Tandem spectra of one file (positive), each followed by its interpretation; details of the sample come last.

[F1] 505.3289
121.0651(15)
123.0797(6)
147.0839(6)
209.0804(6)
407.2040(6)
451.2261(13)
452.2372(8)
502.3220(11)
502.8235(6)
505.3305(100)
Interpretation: Fragments with one fitting formula: 121.0651 C8H9O+. Formula: undetermined. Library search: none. Observed at 488 s.

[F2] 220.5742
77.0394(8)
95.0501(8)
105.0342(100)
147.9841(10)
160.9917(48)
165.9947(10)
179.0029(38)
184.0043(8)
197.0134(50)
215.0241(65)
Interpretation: Formula: undetermined. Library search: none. Observed at 403 s.

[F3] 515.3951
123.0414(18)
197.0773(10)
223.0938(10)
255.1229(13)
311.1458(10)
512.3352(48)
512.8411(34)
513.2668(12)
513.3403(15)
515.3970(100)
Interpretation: Formula: undetermined. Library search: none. Observed at 502 s.

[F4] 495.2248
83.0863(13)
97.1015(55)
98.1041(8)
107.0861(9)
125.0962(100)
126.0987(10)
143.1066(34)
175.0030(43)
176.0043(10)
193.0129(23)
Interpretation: Fragments with one fitting formula: 107.0861 C8H11+, 97.1015 C7H13+, 83.0863 C6H11+. Formula: undetermined. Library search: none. Observed at 321 s.

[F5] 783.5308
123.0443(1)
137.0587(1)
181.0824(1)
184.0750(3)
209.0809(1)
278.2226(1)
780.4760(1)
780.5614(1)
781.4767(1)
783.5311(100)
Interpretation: Formula: undetermined. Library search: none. Observed at 470 s.

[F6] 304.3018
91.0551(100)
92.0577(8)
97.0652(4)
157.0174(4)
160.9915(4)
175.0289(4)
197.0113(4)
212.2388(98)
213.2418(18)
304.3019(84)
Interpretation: Composition C21H38N+; not identified further. A better scan would help confirm this. Observed at 373 s.

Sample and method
Source: Homo sapiens
MS platform: maXis
Study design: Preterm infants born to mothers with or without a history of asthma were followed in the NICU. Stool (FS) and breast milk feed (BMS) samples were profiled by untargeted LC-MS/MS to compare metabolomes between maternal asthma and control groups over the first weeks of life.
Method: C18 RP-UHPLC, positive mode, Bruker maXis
Clinical group: preterm infant
Material: infant stool
Title: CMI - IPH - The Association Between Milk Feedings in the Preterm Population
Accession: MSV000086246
